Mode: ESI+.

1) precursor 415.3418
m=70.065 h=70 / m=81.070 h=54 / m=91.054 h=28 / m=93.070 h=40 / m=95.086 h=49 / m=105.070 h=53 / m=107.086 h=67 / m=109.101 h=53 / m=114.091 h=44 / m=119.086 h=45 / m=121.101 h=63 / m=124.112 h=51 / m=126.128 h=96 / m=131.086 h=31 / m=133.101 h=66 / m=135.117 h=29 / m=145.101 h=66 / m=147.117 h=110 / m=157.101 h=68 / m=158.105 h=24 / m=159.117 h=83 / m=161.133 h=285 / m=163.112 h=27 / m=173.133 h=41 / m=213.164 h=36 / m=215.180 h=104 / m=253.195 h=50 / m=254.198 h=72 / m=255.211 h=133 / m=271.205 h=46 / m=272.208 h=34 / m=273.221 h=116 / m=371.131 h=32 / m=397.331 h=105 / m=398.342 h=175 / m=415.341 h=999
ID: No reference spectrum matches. No confident formula. Neutral losses: H2O to 397.331. Low-mass fragments fit 173.133 C13H17+, 163.112 C11H15O+, 161.133 C12H17+, 159.117 C12H15+, 157.101 C12H13+, 147.117 C11H15+, 145.101 C11H13+, 135.117 C10H15+, 133.101 C10H13+, 131.086 C10H11+, 126.128 C8H16N+, 124.112 C8H14N+, 121.101 C9H13+, 119.086 C9H11+, 114.091 C6H12NO+, 109.101 C8H13+, 107.086 C8H11+, 105.070 C8H9+, 95.086 C7H11+, 93.070 C7H9+, 91.054 C7H7+, 81.070 C6H9+, 70.065 C4H8N+. Commonly read as 70.065 (proline immonium), though other structures fit. It comes off at 559 s.

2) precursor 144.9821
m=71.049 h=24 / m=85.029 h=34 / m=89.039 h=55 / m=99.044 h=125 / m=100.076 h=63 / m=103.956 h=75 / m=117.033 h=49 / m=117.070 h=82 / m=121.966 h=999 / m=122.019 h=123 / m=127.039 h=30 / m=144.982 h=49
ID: Likely inorganic or metal-containing ion. Confidence 0.80. It comes off at 557 s.

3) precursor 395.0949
m=81.070 h=61 "C6H9+" / m=83.049 h=25 / m=95.049 h=44 "C6H7O+" / m=95.086 h=43 "C7H11+" / m=111.044 h=43 "C6H7O2+" / m=117.034 h=41 "C8H5O+" / m=121.101 h=25 / m=135.044 h=101 "C8H7O2+" / m=139.039 h=36 / m=145.028 h=76 "C9H5O2+" / m=145.101 h=19 / m=163.039 h=487 "C9H7O3+" / m=185.022 h=139 / m=189.007 h=20 / m=215.016 h=40 "C6H8NaO7+" / m=219.063 h=180 "C10H12NaO4+" / m=223.094 h=39 "C10H16NaO4+" / m=233.027 h=939 "C6H10NaO8+" / m=243.032 h=23 / m=252.039 h=21 / m=261.072 h=21 / m=335.146 h=23 / m=374.076 h=20 / m=377.049 h=24 / m=395.095 h=999 "C16H20NaO10+ (precursor)"
ID: C16H20NaO10+; most likely C16H20O10 as [M+Na]+. No structure assigned. A better scan would help confirm this. Confidence 0.71. It comes off at 571 s.

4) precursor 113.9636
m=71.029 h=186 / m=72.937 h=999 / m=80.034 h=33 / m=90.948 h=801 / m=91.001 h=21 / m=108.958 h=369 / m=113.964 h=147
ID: Reads as iron adduct ion (FeC2H4NO+). Confidence 0.97. It comes off at 568 s.

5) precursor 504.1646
m=87.044 h=109 "C4H7O2+" / m=89.060 h=112 / m=103.039 h=999 "C4H7O3+" / m=103.076 h=88 "C5H11O2+" / m=107.049 h=734 "C7H7O+" / m=137.060 h=364 "C8H9O2+" / m=144.044 h=93 "C9H6NO+" / m=147.065 h=113 "C6H11O4+" / m=162.055 h=394 "C9H8NO2+" / m=175.075 h=123 "C11H11O2+" / m=201.054 h=153 "C12H9O3+" / m=204.066 h=101 "C11H10NO3+" / m=205.065 h=93 "C15H9O+" / m=233.040 h=117 / m=237.091 h=115 "C16H13O2+" / m=239.070 h=151 "C15H11O3+" / m=253.086 h=97 "C16H13O3+" / m=254.094 h=244 "C16H14O3+•" / m=265.086 h=289 "C17H13O3+" / m=270.112 h=341 "C16H16NO3+" / m=283.096 h=129 "C17H15O4+" / m=292.073 h=103 "C18H12O4+•" / m=293.080 h=250 "C18H13O4+" / m=297.113 h=101 "C18H17O4+" / m=307.096 h=326 "C19H15O4+" / m=310.082 h=143 / m=325.107 h=634 "C19H17O5+" / m=328.094 h=150 "C18H16O6+•" / m=335.092 h=100 "C20H15O5+" / m=343.118 h=270 "C19H19O6+" / m=367.118 h=163 "C21H19O6+" / m=380.113 h=175 "C21H18NO6+" / m=398.124 h=444 "C21H20NO7+" / m=447.348 h=123 / m=486.154 h=106 "C28H24NO7+ (H2O lost)" / m=504.163 h=202 "C28H26NO8+ (precursor)"
ID: Tentative composition C28H26NO8+. Confidence 0.55. It comes off at 559 s.

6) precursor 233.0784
m=79.054 h=25 "C6H7+" / m=81.070 h=39 "C6H9+" / m=91.054 h=43 "C7H7+" / m=93.070 h=40 "C7H9+" / m=95.049 h=14 "C6H7O+" / m=95.085 h=35 "C7H11+" / m=105.070 h=99 "C8H9+" / m=107.086 h=64 "C8H11+" / m=109.101 h=27 "C8H13+" / m=111.044 h=15 "C6H7O2+" / m=117.070 h=30 "C9H9+" / m=119.086 h=74 "C9H11+" / m=121.101 h=31 "C9H13+" / m=131.086 h=90 "C10H11+" / m=133.101 h=89 / m=135.080 h=25 "C9H11O+ (C2H3NaO3 lost)" / m=145.101 h=166 / m=147.117 h=37 / m=159.044 h=29 "C10H7O2+ (CH7NaO2 lost)" / m=159.081 h=69 "C11H11O+ (H3NaO3 lost)" / m=159.117 h=64 / m=161.060 h=25 "C10H9O2+ (CH5NaO2 lost)" / m=173.059 h=28 "C11H9O2+ (H5NaO2 lost)" / m=173.096 h=74 / m=173.133 h=67 / m=177.055 h=39 "C10H9O3+ (CH5NaO lost)" / m=177.090 h=43 / m=187.076 h=24 / m=187.112 h=30 / m=187.148 h=110 / m=191.070 h=13 "C11H11O3+ (H3NaO lost)" / m=191.107 h=34 / m=212.951 h=15 / m=215.070 h=35 / m=215.143 h=65 / m=233.079 h=999 "C11H14NaO4+ (precursor)"
ID: C11H14NaO4+; most likely C11H14O4 as [M+Na]+. No structure assigned. Confidence 0.77. It comes off at 562 s.

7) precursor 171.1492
m=72.045 h=852 "C3H6NO+ (C6H13N lost)" / m=83.086 h=266 "C6H11+ (C3H8N2O lost)" / m=88.953 h=29 / m=89.071 h=999 "C3H9N2O+ (C6H10 lost)" / m=93.070 h=25 / m=97.065 h=22 / m=107.951 h=40 / m=111.044 h=22 / m=111.081 h=39 / m=125.096 h=24 / m=125.107 h=32 / m=125.961 h=49 / m=130.966 h=46 / m=148.977 h=135 / m=156.094 h=31 / m=171.149 h=954 "C9H19N2O+ (precursor)"
ID: Tentatively 3-Cyclohexyl-1,1-dimethylurea, CN(C)C(=O)NC1CCCCC1 (C9H18N2O, [M+H]+). Confidence 0.54. It comes off at 572 s.
Ranked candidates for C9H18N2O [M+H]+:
- 0.54 3-Cyclohexyl-1,1-dimethylurea, CN(C)C(=O)NC1CCCCC1
- 0.46 none of these

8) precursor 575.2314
m=81.070 h=12 "C6H9+" / m=85.029 h=14 "C4H5O2+" / m=91.054 h=12 "C7H7+" / m=97.029 h=12 "C5H5O2+" / m=103.039 h=40 "C4H7O3+" / m=106.065 h=90 / m=114.037 h=81 / m=121.101 h=8 "C9H13+" / m=127.040 h=9 "C6H7O3+" / m=133.101 h=9 "C10H13+" / m=145.050 h=10 "C6H9O4+" / m=147.117 h=11 "C11H15+" / m=160.043 h=130 / m=161.047 h=10 / m=161.133 h=11 "C12H17+" / m=163.038 h=36 "C9H7O3+" / m=163.086 h=10 / m=167.031 h=12 "C6H8NaO4+" / m=233.026 h=15 "C6H10NaO8+" / m=269.100 h=71 "C11H18NaO6+" / m=273.221 h=11 "C19H29O+" / m=287.111 h=49 "C11H20NaO7+" / m=318.978 h=11 / m=329.120 h=156 "C13H22NaO8+" / m=400.206 h=11 / m=575.232 h=999 "C24H40NaO14+ (precursor)"
ID: C24H40NaO14+; most likely C24H40O14 as [M+Na]+. No structure assigned. A better scan would help confirm this. Confidence 0.79. It comes off at 564 s.
Ranked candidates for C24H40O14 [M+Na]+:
- 0.13 CCC(C)C(=O)OC1C(O)C(CO)OC(OC2(CO)OC(CO)C(O)C2OC(=O)CC(C)C)C1OC(C)=O
- 0.08 CC(=O)OC1C(OC2(CO)OC(CO)C(O)C2OC(=O)CC(C)C)OC(CO)C(OC(=O)CC(C)C)C1O
- 0.79 none of these

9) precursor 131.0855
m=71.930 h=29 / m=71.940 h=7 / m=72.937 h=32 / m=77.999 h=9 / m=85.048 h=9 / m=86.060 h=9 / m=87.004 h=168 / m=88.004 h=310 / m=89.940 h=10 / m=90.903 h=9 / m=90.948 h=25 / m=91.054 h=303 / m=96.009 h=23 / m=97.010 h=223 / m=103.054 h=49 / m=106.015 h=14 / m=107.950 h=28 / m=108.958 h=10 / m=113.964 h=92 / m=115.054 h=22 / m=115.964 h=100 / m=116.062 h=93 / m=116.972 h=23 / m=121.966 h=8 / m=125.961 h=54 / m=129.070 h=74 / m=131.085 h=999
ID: Tentative composition C10H11+. It comes off at 568 s.

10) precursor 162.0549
m=72.081 h=8 / m=79.054 h=34 "C6H7+ (C3HNO2 lost)" / m=84.960 h=8 / m=89.039 h=135 "C7H5+ (C2H3NO2 lost)" / m=91.054 h=10 / m=95.049 h=22 "C6H7O+ (C3HNO lost)" / m=105.070 h=36 / m=106.066 h=7 / m=106.073 h=30 / m=107.049 h=49 "C7H7O+ (C2HNO lost)" / m=111.968 h=11 / m=116.033 h=19 / m=116.050 h=19 "C8H6N+ (CH2O2 lost)" / m=116.058 h=8 / m=116.972 h=25 / m=117.033 h=172 "C8H5O+ (CH3NO lost)" / m=117.070 h=18 / m=117.979 h=11 / m=119.085 h=35 / m=120.044 h=8 / m=120.080 h=17 / m=120.089 h=24 / m=120.878 h=134 / m=131.049 h=9 / m=134.060 h=11 / m=134.069 h=7 / m=134.104 h=9 / m=135.044 h=349 "C8H7O2+ (HCN lost)" / m=144.043 h=8 / m=144.053 h=17 / m=144.081 h=192 / m=145.028 h=171 "C9H5O2+ (NH3 lost)" / m=145.064 h=18 / m=147.044 h=9 / m=162.055 h=999 "C9H8NO2+ (precursor)"
ID: Tentatively 3-(3,4-dihydroxyphenyl)prop-2-enamide, NC(=O)C=Cc1ccc(O)c(O)c1 (C9H9NO3, [M+H-H2O]+). Confidence 0.61. It comes off at 564 s.
Ranked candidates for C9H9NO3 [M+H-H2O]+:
- 0.61 3-(3,4-dihydroxyphenyl)prop-2-enamide, NC(=O)C=Cc1ccc(O)c(O)c1
- 0.39 none of these

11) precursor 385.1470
m=79.054 h=24 "C6H7+" / m=81.070 h=37 "C6H9+" / m=83.049 h=13 "C5H7O+" / m=85.028 h=8 / m=91.054 h=9 / m=93.070 h=28 "C7H9+" / m=95.085 h=28 "C7H11+" / m=97.065 h=23 "C6H9O+" / m=105.070 h=14 "C8H9+" / m=107.085 h=11 "C8H11+" / m=109.064 h=13 "C7H9O+" / m=109.101 h=12 "C8H13+" / m=119.085 h=21 "C9H11+" / m=121.101 h=12 "C9H13+" / m=123.042 h=43 "C5H8NaO2+" / m=123.117 h=12 "C9H15+" / m=127.037 h=13 "C4H8NaO3+" / m=133.101 h=8 / m=137.059 h=13 "C8H9O2+" / m=147.116 h=20 "C11H15+" / m=149.132 h=12 "C11H17+" / m=159.117 h=10 / m=167.070 h=8 / m=179.068 h=8 / m=181.084 h=11 "C8H14NaO3+" / m=195.063 h=164 "C8H12NaO4+" / m=197.078 h=10 / m=213.073 h=248 "C8H14NaO5+" / m=255.119 h=11 / m=281.100 h=206 "C12H18NaO6+" / m=282.242 h=67 / m=299.110 h=200 "C12H20NaO7+ (C4H6O2 lost)" / m=311.145 h=10 "C14H24NaO6+ (C2H2O3 lost)" / m=339.083 h=9 / m=367.161 h=9 / m=385.146 h=999 "C16H26NaO9+ (precursor)"
ID: [M+Na]+ of C16H26O9, probably CC(O)CC(=O)OC(C)CC(=O)OC(C)CC(=O)OC(C)CC(=O)O. Likely class: Carboxylic acids and derivatives. Confidence 0.74. It comes off at 567 s.
Ranked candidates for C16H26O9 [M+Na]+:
- 0.74 CC(O)CC(=O)OC(C)CC(=O)OC(C)CC(=O)OC(C)CC(=O)O
- 0.26 none of these

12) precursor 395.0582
m=81.070 h=47 "C6H9+" / m=95.085 h=35 / m=105.069 h=30 / m=119.086 h=27 / m=121.101 h=29 / m=123.043 h=26 / m=135.044 h=75 "C8H7O2+" / m=145.029 h=60 "C9H5O2+" / m=145.101 h=35 / m=163.039 h=498 "C9H7O3+" / m=185.021 h=141 "C9H6NaO3+" / m=215.016 h=34 / m=233.027 h=999 "C6H10NaO8+" / m=233.153 h=26 / m=243.034 h=29 / m=245.080 h=28 / m=252.039 h=31 / m=377.048 h=50 "C15H14NaO10+ (H2O lost)" / m=395.059 h=439 "C15H16NaO11+ (precursor)"
ID: Tentatively 2-O-caffeoylglucaric acid, O=C(C=Cc1ccc(O)c(O)c1)OC(C(=O)O)C(O)C(O)C(O)C(=O)O (C15H16O11, [M+Na]+). Likely class: Organooxygen compounds. Confidence 0.58. It comes off at 556 s.
Ranked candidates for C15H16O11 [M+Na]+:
- 0.58 2-O-caffeoylglucaric acid, O=C(C=Cc1ccc(O)c(O)c1)OC(C(=O)O)C(O)C(O)C(O)C(=O)O
- 0.04 O=C(C=Cc1ccc(O)c(O)c1)OC(=O)C(O)C(O)C(O)C(O)C(=O)O
- 0.38 none of these

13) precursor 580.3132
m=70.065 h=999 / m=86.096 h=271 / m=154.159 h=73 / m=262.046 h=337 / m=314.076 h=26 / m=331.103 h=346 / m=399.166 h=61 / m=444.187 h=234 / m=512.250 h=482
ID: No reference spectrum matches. No confident formula. Neutral losses: C5H8 to 512.250. Low-mass fragments fit 154.159 C10H20N+, 86.096 C5H12N+, 70.065 C4H8N+. Commonly read as 86.096 (leucine or isoleucine immonium), 70.065 (proline immonium), though other structures fit. It comes off at 570 s.

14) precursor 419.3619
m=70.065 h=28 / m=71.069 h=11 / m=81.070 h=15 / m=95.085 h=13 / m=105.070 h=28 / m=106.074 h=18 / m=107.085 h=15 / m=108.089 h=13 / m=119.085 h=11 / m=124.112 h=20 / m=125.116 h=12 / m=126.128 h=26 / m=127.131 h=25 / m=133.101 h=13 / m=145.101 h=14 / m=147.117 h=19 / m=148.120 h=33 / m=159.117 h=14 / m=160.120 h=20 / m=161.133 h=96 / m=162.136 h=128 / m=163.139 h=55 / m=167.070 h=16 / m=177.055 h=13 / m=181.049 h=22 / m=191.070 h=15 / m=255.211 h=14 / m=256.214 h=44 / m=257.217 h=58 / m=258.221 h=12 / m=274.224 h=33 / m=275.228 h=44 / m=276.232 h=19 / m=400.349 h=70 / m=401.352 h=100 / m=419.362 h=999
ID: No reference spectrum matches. Tentative formulas, best first: C26H47N2O2+ (64% of fragment height). The first would be C26H46N2O2 as [M+H]+. Under C26H47N2O2+: fragment formulas: 401.352 C26H45N2O+, 161.133 C12H17+, 159.117 C12H15+, 147.117 C11H15+, 145.101 C11H13+, 133.101 C10H13+, 126.128 C8H16N+, 124.112 C8H14N+, 119.085 C9H11+, 107.085 C8H11+, 105.070 C8H9+, 95.085 C7H11+, 81.070 C6H9+, 70.065 C4H8N+. Neutral losses: H2O to 401.352. It comes off at 561 s.

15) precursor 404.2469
m=76.022 h=71 "C2H6NS+" / m=79.054 h=78 "C6H7+" / m=81.070 h=447 "C6H9+" / m=83.049 h=53 "C5H7O+" / m=83.086 h=120 "C6H11+" / m=85.065 h=39 / m=91.054 h=107 "C7H7+" / m=93.070 h=121 "C7H9+" / m=95.086 h=614 "C7H11+" / m=97.028 h=57 "C5H5O2+" / m=97.065 h=96 "C6H9O+" / m=97.101 h=66 "C7H13+" / m=99.081 h=35 / m=105.001 h=49 "C3H5O2S+" / m=105.070 h=191 "C8H9+" / m=107.085 h=96 "C8H11+" / m=109.065 h=54 "C7H9O+" / m=109.101 h=86 "C8H13+" / m=111.080 h=42 "C7H11O+" / m=115.075 h=56 "C6H11O2+" / m=119.086 h=372 "C9H11+" / m=121.101 h=122 "C9H13+" / m=122.027 h=742 "C3H8NO2S+" / m=123.080 h=73 "C8H11O+" / m=123.117 h=67 "C9H15+" / m=127.075 h=36 / m=133.101 h=236 "C10H13+" / m=135.117 h=172 "C10H15+" / m=137.096 h=60 "C9H13O+" / m=137.132 h=228 "C10H17+" / m=141.091 h=45 "C8H13O2+" / m=161.133 h=999 "C12H17+" / m=163.039 h=43 "C9H7O3+" / m=179.143 h=854 "C12H19O+" / m=197.154 h=125 "C12H21O2+" / m=265.216 h=147 "C17H29O2+"
ID: C20H38NO5S+; most likely C20H37NO5S as [M+H]+. No structure assigned. Confidence 0.89. It comes off at 566 s.

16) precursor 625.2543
m=91.054 h=61 "C7H7+" / m=93.070 h=89 "C7H9+" / m=95.049 h=42 "C6H7O+" / m=103.054 h=58 "C8H7+" / m=121.065 h=999 "C8H9O+" / m=137.059 h=56 "C8H9O2+" / m=164.071 h=63 "C9H10NO2+" / m=177.054 h=89 "C10H9O3+" / m=191.070 h=49 "C11H11O3+" / m=201.055 h=797 "C12H9O3+" / m=205.066 h=40 / m=237.091 h=70 "C16H13O2+" / m=244.061 h=50 "C13H10NO4+" / m=265.085 h=153 "C17H13O3+" / m=272.128 h=54 "C16H18NO3+" / m=282.088 h=98 / m=291.064 h=104 "C18H11O4+" / m=293.079 h=61 / m=297.111 h=102 / m=307.097 h=47 "C19H15O4+" / m=308.068 h=74 / m=308.101 h=40 / m=309.071 h=42 / m=323.091 h=217 "C19H15O5+" / m=325.108 h=114 "C19H17O5+" / m=326.110 h=59 / m=327.113 h=44 "C21H15N2O2+" / m=347.097 h=43 / m=351.086 h=85 "C20H15O6+" / m=352.090 h=107 "C15H16N2O8+•" / m=353.092 h=59 "C22H13N2O3+" / m=364.117 h=118 "C21H18NO5+" / m=447.347 h=41 / m=460.175 h=180 "C27H26NO6+" / m=462.190 h=92 "C27H28NO6+" / m=488.170 h=585 "C28H26NO7+"
ID: Tentatively Cannabisin D, COc1cc(C2c3cc(O)c(OC)cc3C=C(C(=O)NCCc3ccc(O)cc3)C2C(=O)NCCc2ccc(O)cc2)ccc1O or a related isomer (C36H36N2O8, [M+H]+). Confidence 0.51. It comes off at 572 s.
Ranked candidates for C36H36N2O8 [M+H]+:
- 0.32 Cannabisin D, COc1cc(C2c3cc(O)c(OC)cc3C=C(C(=O)NCCc3ccc(O)cc3)C2C(=O)NCCc2ccc(O)cc2)ccc1O
- 0.08 COc1cc(C2c3cc(O)c(OC)cc3C(=CC(=O)NCCc3ccc(O)cc3)C2C(=O)NCCc2ccc(O)cc2)ccc1O
- 0.06 Grossamide or its isomer, COc1cc(C2Oc3c(OC)cc(C=CC(=O)NCCc4ccc(O)cc4)cc3C2C(=O)NCCc2ccc(O)cc2)ccc1O
- 0.03 Heliotropamide, COc1cc(C=C2C(=O)N(CCc3ccc(O)cc3)C(c3ccc(O)c(OC)c3)C2C(=O)NCCc2ccc(O)cc2)ccc1O
- 0.03 COc1cc(C=C(C(=O)NCCc2ccc(O)cc2)C(=Cc2ccc(O)c(OC)c2)C(=O)NCCc2ccc(O)cc2)ccc1O
- 0.48 none of these

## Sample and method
Sample origin: Solanum lycopersicum
MS platform: Q Exactive
Study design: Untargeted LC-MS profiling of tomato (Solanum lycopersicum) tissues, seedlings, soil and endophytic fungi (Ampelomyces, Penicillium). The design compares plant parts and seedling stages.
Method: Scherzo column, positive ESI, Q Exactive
Time: 3 days post planting
Extract: methanol-water (1:1)
Material: Seedling
Project: Tomato Endophyte Positive Mode
